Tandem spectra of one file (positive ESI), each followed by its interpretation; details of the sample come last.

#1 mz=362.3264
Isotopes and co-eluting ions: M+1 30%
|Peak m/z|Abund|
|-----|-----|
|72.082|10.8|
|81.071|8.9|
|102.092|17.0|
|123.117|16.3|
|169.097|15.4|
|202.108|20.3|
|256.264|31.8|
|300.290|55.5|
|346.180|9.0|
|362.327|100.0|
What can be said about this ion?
Best ion formula, uncertain: C20H44NO4+. Confidence 0.81. It comes off at 163 s. Collision energy 35.
Fragment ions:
m/z 362.327 C20H44NO4+ precursor
m/z 300.290 C18H38NO2+ (loss of C2H6O2)
m/z 256.264 C16H34NO+ (loss of C4H10O3)
m/z 123.117 C9H15+
m/z 102.092 C5H12NO+
m/z 81.071 C6H9+
m/z 72.082 C4H10N+

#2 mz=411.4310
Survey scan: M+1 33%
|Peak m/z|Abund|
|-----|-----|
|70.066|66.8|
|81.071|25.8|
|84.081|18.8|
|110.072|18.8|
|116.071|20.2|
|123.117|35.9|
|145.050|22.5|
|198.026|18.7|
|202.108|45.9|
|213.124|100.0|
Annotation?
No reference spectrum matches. No formula scored well. By mass alone: 123.117 C9H15+, 116.071 C5H10NO2+, 110.072 C5H8N3+, 84.081 C5H10N+, 81.071 C6H9+, 70.066 C4H8N+. It comes off at 165 s. Collision energy 35.

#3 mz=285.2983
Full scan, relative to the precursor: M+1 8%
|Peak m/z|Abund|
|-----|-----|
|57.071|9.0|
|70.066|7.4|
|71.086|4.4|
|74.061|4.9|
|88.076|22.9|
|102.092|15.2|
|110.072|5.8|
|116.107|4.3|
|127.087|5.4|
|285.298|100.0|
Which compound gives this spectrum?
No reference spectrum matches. No formula scored well. By mass alone: 74.061 C3H8NO+, 71.086 C5H11+, 70.066 C4H8N+. It comes off at 169 s. Collision energy 35.

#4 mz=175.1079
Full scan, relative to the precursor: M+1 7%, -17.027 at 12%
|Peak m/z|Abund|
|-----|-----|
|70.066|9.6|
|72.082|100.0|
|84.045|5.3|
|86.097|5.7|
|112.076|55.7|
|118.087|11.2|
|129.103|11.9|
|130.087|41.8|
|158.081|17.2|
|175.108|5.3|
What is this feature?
[M+H]+ of C7H14N2O3; a weak lead is Gly-Val, CC(C)C(NC(=O)CN)C(=O)O or something close to it. Confidence 0.53. It comes off at 174 s. Collision energy 35.
Fragment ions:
m/z 175.108 C7H15N2O3+ precursor
m/z 158.081 C7H12NO3+ (loss of NH3)
m/z 130.087 C6H12NO2+ (loss of CH3NO)
m/z 129.103 C6H13N2O+ (loss of CH2O2)
m/z 118.087 C5H12NO2+ (loss of C2H3NO)
m/z 112.076 C6H10NO+ (loss of CH5NO2)
m/z 86.097 C5H12N+ (loss of C2H3NO3)
m/z 84.045 C4H6NO+ (loss of C3H9NO2)
m/z 72.082 C4H10N+ (loss of C3H5NO3)
m/z 70.066 C4H8N+ (loss of C3H7NO3)
Candidates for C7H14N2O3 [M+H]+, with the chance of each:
Gly-Val, CC(C)C(NC(=O)CN)C(=O)O 53%
Glycylnorvaline, CCCC(NC(=O)CN)C(=O)O 4%
not listed 43%

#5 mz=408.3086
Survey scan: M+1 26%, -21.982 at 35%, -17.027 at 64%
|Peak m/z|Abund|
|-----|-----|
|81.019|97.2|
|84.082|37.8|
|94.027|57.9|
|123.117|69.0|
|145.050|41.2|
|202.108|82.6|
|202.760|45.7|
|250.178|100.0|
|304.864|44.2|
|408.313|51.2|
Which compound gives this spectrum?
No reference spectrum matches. Candidate ion formulas, none certain: C22H43NNaO4+ (score 0.54, explains 82%). If right, neutral C22H43NO4, [M+Na]+. If C22H43NNaO4+: fragments: 250.178 C13H25NNaO2+, 202.108 C9H16NO4+, 145.050 C6H9O4+, 123.117 C9H15+, 94.027 C3H5NNaO+, 84.082 C5H10N+, 81.019 CH5O4+. It comes off at 174 s. Collision energy 35.

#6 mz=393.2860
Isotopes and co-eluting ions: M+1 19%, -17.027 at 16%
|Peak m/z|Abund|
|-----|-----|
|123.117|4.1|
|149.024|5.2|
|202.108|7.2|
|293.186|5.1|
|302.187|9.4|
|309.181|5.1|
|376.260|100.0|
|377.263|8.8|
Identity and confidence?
Tentatively CC(C)(C)C(=O)Nc1cc(NC(=O)C(C)(C)C)cc(NC(=O)C(C)(C)C)c1 (C21H33N3O3, [M+NH4]+). Likely class: Benzene and substituted derivatives. Confidence 0.63. It comes off at 175 s. Collision energy 35.
Fragment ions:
m/z 376.260 C21H34N3O3+ (loss of NH3)
m/z 149.024 C8H5O3+
m/z 123.117 C9H15+
Candidates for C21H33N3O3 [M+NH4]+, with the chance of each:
CC(C)(C)C(=O)Nc1cc(NC(=O)C(C)(C)C)cc(NC(=O)C(C)(C)C)c1 63%
N-[3,5-bis(2-methylbutanoylamino)phenyl]-2-methylbutanamide, CCC(C)C(=O)Nc1cc(NC(=O)C(C)CC)cc(NC(=O)C(C)CC)c1 5%
not listed 32%

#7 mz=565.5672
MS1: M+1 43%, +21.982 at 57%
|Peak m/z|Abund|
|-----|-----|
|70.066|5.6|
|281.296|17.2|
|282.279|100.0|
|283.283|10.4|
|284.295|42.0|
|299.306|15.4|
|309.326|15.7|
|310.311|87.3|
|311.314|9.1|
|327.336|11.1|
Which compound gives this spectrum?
[M+H]+ of C36H72N2O2; probably N-[2-(hexadecanoylamino)ethyl]octadecanamide, CCCCCCCCCCCCCCCCCC(=O)NCCNC(=O)CCCCCCCCCCCCCCC or a near isomer. Confidence 0.71. It comes off at 177 s. Collision energy 35.
Fragment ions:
m/z 310.311 C20H40NO+
m/z 299.306 C18H39N2O+
m/z 284.295 C18H38NO+
m/z 282.279 C18H36NO+
m/z 281.296 C18H37N2+
m/z 70.066 C4H8N+
Candidates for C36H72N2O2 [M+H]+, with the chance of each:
N-[2-(hexadecanoylamino)ethyl]octadecanamide, CCCCCCCCCCCCCCCCCC(=O)NCCNC(=O)CCCCCCCCCCCCCCC 71%
not listed 29%

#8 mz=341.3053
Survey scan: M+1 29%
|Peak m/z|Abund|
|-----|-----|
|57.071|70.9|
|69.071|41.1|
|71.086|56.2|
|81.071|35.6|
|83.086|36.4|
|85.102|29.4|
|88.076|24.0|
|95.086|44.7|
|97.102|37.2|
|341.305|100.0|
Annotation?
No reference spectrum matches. No formula scored well. By mass alone: 97.102 C7H13+, 95.086 C7H11+, 88.076 C4H10NO+, 85.102 C6H13+, 83.086 C6H11+, 81.071 C6H9+, 71.086 C5H11+, 69.071 C5H9+. It comes off at 179 s. Collision energy 35.

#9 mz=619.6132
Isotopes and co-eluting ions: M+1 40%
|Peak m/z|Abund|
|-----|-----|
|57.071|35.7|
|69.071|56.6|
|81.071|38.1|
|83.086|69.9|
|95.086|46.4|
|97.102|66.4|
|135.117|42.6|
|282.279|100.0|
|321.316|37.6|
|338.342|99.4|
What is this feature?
Ion C40H79N2O2+, likely [M+H]+ of C40H78N2O2; structure open. Confidence 0.71. It comes off at 180 s. Collision energy 35.
Fragment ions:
m/z 338.342 C22H44NO+
m/z 321.316 C22H41O+
m/z 282.279 C18H36NO+
m/z 135.117 C10H15+
m/z 97.102 C7H13+
m/z 95.086 C7H11+
m/z 83.086 C6H11+
m/z 81.071 C6H9+
m/z 69.071 C5H9+
m/z 57.071 C4H9+

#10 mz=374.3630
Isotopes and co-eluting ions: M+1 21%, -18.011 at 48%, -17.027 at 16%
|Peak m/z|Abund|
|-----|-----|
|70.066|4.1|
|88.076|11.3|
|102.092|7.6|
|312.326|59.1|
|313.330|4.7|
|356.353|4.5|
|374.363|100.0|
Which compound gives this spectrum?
The ion is C22H48NO3+. It comes off at 181 s. Collision energy 35.

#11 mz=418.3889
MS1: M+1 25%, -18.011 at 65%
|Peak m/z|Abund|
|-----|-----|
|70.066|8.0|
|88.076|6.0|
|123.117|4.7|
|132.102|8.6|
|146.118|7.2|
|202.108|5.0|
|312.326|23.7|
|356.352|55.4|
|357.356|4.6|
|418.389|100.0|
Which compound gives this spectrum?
Best ion formula, uncertain: C24H52NO4+. It comes off at 182 s. Collision energy 35.

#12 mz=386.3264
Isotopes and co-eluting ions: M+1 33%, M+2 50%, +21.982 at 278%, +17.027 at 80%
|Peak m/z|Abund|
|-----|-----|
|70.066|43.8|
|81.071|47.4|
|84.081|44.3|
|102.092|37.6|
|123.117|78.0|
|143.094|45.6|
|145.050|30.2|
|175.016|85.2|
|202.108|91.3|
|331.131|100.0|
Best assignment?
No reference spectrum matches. No formula scored well. By mass alone: 123.117 C9H15+, 102.092 C5H12NO+, 84.081 C5H10N+, 81.071 C6H9+, 70.066 C4H8N+. It comes off at 184 s. Collision energy 35.

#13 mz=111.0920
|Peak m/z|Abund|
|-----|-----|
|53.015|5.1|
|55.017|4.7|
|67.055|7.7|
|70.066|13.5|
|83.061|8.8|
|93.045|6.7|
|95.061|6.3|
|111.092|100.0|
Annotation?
Best ion formula, uncertain: C6H11N2+. Confidence 0.83. It comes off at 184 s. Collision energy 35.
Fragment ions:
m/z 111.092 C6H11N2+ precursor
m/z 95.061 C5H7N2+ (loss of CH4)
m/z 83.061 C4H7N2+ (loss of C2H4)
m/z 70.066 C4H8N+ (loss of C2H3N)
m/z 67.055 C5H7+ (loss of CH4N2)

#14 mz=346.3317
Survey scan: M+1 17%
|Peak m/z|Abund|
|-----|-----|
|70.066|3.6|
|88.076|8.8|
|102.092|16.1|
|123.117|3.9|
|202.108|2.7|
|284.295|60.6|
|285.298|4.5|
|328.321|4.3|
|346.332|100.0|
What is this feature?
[M+H]+ of C20H43NO3; a weak lead is 2-[2-(2-hydroxyethoxy)ethyl-tetradecylamino]ethanol, CCCCCCCCCCCCCCN(CCO)CCOCCO or something close to it. Confidence 0.52. It comes off at 184 s. Collision energy 35.
Fragment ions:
m/z 346.332 C20H44NO3+ precursor
m/z 328.321 C20H42NO2+ (loss of H2O)
m/z 284.295 C18H38NO+ (loss of C2H6O2)
m/z 123.117 C9H15+
m/z 102.092 C5H12NO+
m/z 88.076 C4H10NO+
m/z 70.066 C4H8N+
Candidates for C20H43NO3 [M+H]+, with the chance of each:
2-[2-(2-hydroxyethoxy)ethyl-tetradecylamino]ethanol, CCCCCCCCCCCCCCN(CCO)CCOCCO 52%
not listed 48%

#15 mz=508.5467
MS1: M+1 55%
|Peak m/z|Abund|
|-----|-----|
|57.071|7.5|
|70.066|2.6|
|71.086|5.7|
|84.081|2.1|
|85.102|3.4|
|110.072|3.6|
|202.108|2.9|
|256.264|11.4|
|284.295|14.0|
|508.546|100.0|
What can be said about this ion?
Ion C34H70NO+, likely [M+H]+ of C34H69NO; structure open. Confidence 0.74. It comes off at 185 s. Collision energy 35.
Fragment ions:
m/z 508.546 C34H70NO+ precursor
m/z 284.295 C18H38NO+
m/z 256.264 C16H34NO+
m/z 85.102 C6H13+
m/z 84.081 C5H10N+
m/z 71.086 C5H11+
m/z 70.066 C4H8N+
m/z 57.071 C4H9+

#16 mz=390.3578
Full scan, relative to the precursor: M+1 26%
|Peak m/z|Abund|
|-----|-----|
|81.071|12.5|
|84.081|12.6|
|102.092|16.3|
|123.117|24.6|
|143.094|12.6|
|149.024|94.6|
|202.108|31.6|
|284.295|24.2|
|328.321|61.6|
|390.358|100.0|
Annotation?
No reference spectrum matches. No formula scored well. By mass alone: 123.117 C9H15+, 102.092 C5H12NO+, 84.081 C5H10N+, 81.071 C6H9+. It comes off at 186 s. Collision energy 35.

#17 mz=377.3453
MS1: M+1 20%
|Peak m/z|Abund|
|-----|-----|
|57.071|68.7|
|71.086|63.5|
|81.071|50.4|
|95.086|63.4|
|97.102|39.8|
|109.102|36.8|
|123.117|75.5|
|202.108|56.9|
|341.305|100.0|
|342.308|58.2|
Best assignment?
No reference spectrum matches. No formula scored well. Precursor loses H2O + NH3 to 342.308. By mass alone: 123.117 C9H15+, 109.102 C8H13+, 97.102 C7H13+, 95.086 C7H11+, 81.071 C6H9+, 71.086 C5H11+. It comes off at 187 s. Collision energy 35.

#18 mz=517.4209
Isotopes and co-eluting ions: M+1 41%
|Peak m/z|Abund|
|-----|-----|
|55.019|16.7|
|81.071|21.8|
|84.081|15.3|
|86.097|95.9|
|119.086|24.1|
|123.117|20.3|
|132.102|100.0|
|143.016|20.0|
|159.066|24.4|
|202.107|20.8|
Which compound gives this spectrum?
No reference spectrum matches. Candidate ion formulas, none certain: C28H57N2O6+ (score 0.28, explains 71%). By mass alone: 159.066 C7H11O4+, 132.102 C6H14NO2+, 123.117 C9H15+, 119.086 C9H11+, 86.097 C5H12N+, 84.081 C5H10N+, 81.071 C6H9+. It comes off at 189 s. Collision energy 35.

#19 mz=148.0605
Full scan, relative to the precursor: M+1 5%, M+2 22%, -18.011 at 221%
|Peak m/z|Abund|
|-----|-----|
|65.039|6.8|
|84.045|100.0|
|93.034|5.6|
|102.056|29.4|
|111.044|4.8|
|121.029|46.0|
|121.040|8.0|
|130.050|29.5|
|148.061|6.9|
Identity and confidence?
Likely glutamic acid, NC(CCC(=O)O)C(=O)O (C5H9NO4, [M+H]+). Likely class: Carboxylic acids and derivatives. Confidence 0.88. It comes off at 189 s. Collision energy 35.
Fragment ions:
m/z 148.061 C5H10NO4+ precursor
m/z 130.050 C5H8NO3+ (loss of H2O)
m/z 102.056 C4H8NO2+ (loss of CH2O2)
m/z 84.045 C4H6NO+ (loss of CH2O2 + H2O)
Candidates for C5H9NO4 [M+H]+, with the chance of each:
glutamic acid, NC(CCC(=O)O)C(=O)O 88%
not listed 12%

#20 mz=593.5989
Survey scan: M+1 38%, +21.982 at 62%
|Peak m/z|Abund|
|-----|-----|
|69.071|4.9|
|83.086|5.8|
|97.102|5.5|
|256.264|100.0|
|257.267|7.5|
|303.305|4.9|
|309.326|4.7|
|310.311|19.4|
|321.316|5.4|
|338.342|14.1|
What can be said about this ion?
Best ion formula, uncertain: C38H77N2O2+. Confidence 0.65. It comes off at 190 s. Collision energy 35.
Fragment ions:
m/z 321.316 C22H41O+
m/z 310.311 C20H40NO+
m/z 303.305 C22H39+
m/z 256.264 C16H34NO+
m/z 97.102 C7H13+
m/z 83.086 C6H11+
m/z 69.071 C5H9+

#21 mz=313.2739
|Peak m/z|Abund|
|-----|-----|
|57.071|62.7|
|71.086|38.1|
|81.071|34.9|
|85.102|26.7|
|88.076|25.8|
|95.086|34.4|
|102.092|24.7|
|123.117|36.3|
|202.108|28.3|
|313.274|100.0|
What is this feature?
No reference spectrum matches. No formula scored well. By mass alone: 123.117 C9H15+, 102.092 C5H12NO+, 95.086 C7H11+, 88.076 C4H10NO+, 85.102 C6H13+, 81.071 C6H9+, 71.086 C5H11+. The spectrum may be mixed. It comes off at 190 s. Collision energy 35.

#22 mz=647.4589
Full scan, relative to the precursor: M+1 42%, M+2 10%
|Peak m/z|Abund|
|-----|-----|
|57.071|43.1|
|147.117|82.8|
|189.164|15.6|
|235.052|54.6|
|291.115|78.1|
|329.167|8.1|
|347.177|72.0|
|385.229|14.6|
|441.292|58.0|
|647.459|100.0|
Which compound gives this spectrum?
Tentatively Irgafos 168, CC(C)(C)c1ccc(OP(Oc2ccc(C(C)(C)C)cc2C(C)(C)C)Oc2ccc(C(C)(C)C)cc2C(C)(C)C)c(C(C)(C)C)c1 (C42H63O3P, [M+H]+). It comes off at 191 s. Collision energy 35.

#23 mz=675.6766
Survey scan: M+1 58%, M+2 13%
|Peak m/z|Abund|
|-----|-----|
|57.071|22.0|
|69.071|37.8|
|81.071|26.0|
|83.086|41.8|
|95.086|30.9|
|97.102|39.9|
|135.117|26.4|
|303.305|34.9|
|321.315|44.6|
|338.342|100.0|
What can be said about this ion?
The ion is C44H87N2O2+. Confidence 0.99. It comes off at 196 s. Collision energy 35.
Fragment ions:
m/z 321.315 C22H41O+
m/z 303.305 C22H39+
m/z 135.117 C10H15+
m/z 97.102 C7H13+
m/z 95.086 C7H11+
m/z 83.086 C6H11+
m/z 81.071 C6H9+
m/z 69.071 C5H9+
m/z 57.071 C4H9+

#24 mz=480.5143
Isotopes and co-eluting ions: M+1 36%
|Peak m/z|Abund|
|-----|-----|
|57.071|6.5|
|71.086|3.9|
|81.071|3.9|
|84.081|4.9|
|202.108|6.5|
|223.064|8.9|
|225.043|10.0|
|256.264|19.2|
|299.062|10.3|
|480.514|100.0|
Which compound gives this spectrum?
Best ion formula, uncertain: C32H66NO+. It comes off at 197 s. Collision energy 35.

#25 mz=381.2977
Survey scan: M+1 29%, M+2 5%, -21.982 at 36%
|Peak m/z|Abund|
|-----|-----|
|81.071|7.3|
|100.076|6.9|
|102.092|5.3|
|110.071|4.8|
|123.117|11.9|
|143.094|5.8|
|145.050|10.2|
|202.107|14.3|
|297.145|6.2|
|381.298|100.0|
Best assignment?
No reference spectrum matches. No formula scored well. By mass alone: 123.117 C9H15+, 110.071 C5H8N3+, 102.092 C5H12NO+, 100.076 C5H10NO+, 81.071 C6H9+. It comes off at 198 s. Collision energy 35.

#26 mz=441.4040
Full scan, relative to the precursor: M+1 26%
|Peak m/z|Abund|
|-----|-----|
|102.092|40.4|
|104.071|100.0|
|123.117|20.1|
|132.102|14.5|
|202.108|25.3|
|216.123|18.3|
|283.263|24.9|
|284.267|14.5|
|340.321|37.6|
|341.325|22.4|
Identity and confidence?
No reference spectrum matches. Candidate ion formulas, none certain: C26H53N2O3+ (score 0.26, explains 72%). By mass alone: 132.102 C6H14NO2+, 123.117 C9H15+, 104.071 C4H10NO2+, 102.092 C5H12NO+. It comes off at 201 s. Collision energy 35.

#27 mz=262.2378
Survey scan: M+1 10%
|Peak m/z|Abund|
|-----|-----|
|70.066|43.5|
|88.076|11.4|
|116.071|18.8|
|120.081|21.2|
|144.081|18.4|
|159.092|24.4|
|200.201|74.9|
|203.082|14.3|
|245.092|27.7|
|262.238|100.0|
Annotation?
Likely 2-[2-(2-hydroxyethoxy)ethyl-octylamino]ethanol, CCCCCCCCN(CCO)CCOCCO (C14H31NO3, [M+H]+). Likely class: Organonitrogen compounds. Confidence 0.73. It comes off at 204 s. Collision energy 35.
Fragment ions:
m/z 262.238 C14H32NO3+ precursor
m/z 200.201 C12H26NO+ (*CCN(CCO)CCCCCCCC)
m/z 116.071 C5H10NO2+ (loss of C9H22O)
m/z 88.076 C4H10NO+ (loss of C10H22O2)
m/z 70.066 C4H8N+ (loss of C10H24O3)
Candidates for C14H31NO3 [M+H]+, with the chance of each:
2-[2-(2-hydroxyethoxy)ethyl-octylamino]ethanol, CCCCCCCCN(CCO)CCOCCO 73%
not listed 27%

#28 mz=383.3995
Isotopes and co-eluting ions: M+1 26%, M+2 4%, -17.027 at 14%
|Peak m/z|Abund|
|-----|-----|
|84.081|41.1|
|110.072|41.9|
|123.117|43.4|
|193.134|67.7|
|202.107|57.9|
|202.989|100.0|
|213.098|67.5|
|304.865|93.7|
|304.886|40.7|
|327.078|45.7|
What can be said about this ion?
Best ion formula, uncertain: C24H51N2O+. This ion alone may not settle the call. Some main peaks are unassigned, so the spectrum may be mixed. It comes off at 208 s. Collision energy 35.

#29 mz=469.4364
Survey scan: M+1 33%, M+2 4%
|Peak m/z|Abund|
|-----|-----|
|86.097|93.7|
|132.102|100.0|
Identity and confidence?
Best ion formula, uncertain: C28H57N2O3+. Likely class: Carboxylic acids and derivatives. Confidence 0.87. It comes off at 208 s. Collision energy 35.
Fragment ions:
m/z 132.102 C6H14NO2+
m/z 86.097 C5H12N+

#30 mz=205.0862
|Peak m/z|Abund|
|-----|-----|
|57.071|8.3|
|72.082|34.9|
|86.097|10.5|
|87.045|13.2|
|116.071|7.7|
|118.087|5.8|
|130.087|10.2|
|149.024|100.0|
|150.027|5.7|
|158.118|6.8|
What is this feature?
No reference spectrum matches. No formula scored well. Precursor loses C4H8 to 149.024. By mass alone: 158.118 C8H16NO2+, 149.024 C8H5O3+, 130.087 C6H12NO2+, 87.045 C4H7O2+, 86.097 C5H12N+, 72.082 C4H10N+. The spectrum may be mixed. It comes off at 208 s. Collision energy 35.

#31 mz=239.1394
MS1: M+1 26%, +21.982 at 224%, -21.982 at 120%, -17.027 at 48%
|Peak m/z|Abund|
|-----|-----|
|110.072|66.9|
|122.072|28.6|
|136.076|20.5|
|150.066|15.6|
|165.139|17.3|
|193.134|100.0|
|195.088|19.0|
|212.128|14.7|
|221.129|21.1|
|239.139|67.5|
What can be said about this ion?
[M+H]+ of C12H18N2O3; probably NCCCNC(Cc1ccc(O)cc1)C(=O)O or a near isomer. Confidence 0.82. It comes off at 210 s. Collision energy 35.
Fragment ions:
m/z 239.139 C12H19N2O3+ precursor
m/z 221.129 C12H17N2O2+ (loss of H2O)
m/z 212.128 C11H18NO3+ (loss of HCN)
m/z 193.134 C11H17N2O+ (loss of CH2O2)
m/z 165.139 C10H17N2+ (loss of C2H2O3)
m/z 136.076 C8H10NO+ (loss of C4H9NO2)
Candidates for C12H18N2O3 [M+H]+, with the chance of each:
NCCCNC(Cc1ccc(O)cc1)C(=O)O 41%
not listed 59%

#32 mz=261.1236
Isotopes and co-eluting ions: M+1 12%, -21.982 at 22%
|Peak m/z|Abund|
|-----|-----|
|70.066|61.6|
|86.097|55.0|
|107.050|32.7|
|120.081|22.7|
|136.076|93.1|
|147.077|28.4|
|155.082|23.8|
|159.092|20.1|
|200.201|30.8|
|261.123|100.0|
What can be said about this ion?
The ion is C14H17N2O3+. Likely class: Carboxylic acids and derivatives. This scan alone may not settle the call. Confidence 0.98. It comes off at 211 s. Collision energy 35.
Fragment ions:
m/z 261.123 C14H17N2O3+ precursor
m/z 159.092 C10H11N2+ (loss of C4H6O3)
m/z 155.082 C7H11N2O2+ (loss of C7H6O)
m/z 147.077 C5H11N2O3+ (loss of C9H6)
m/z 136.076 C8H10NO+ (loss of C6H7NO2)
m/z 120.081 C8H10N+ (loss of C6H7NO3)
m/z 107.050 C7H7O+ (loss of C7H10N2O2)
m/z 86.097 C5H12N+ (loss of C9H5NO3)
m/z 70.066 C4H8N+ (loss of C10H9NO3)

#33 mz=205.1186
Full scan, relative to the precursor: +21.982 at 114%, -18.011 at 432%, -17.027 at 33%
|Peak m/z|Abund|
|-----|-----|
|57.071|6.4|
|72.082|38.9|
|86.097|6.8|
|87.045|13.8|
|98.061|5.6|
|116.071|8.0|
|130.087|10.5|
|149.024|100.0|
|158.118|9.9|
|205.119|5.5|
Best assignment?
Ion C8H17N2O4+, likely [M+H]+ of C8H16N2O4; structure open. Some main peaks are unassigned, so the spectrum may be mixed. It comes off at 211 s. Collision energy 35.

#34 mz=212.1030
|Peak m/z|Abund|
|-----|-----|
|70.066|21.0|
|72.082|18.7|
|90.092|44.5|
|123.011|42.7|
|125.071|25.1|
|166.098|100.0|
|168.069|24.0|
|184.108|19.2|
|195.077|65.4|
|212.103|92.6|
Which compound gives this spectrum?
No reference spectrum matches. Candidate ion formulas, none certain: C9H14N3O3+ (score 0.98, explains 73%). If right, neutral C9H13N3O3, [M+H]+. If C9H14N3O3+: fragments: 195.077 C9H11N2O3+, 184.108 C8H14N3O2+, 166.098 C8H12N3O+, 125.071 C6H9N2O+, 72.082 C4H10N+, 70.066 C4H8N+. Precursor loses NH3 to 195.077, CH2O2 to 166.098. The spectrum may be mixed. It comes off at 212 s. Collision energy 35.

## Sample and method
Source: Bacteroides thetaiotaomicron
Mass spectrometer: Thermo Q-Exactive HF
This injection: material: microbial cells; time: 24 h; strain: ATCC 29148; treatment: 13C-labelled inulin tracer; method: HILIC-HRMS
Study: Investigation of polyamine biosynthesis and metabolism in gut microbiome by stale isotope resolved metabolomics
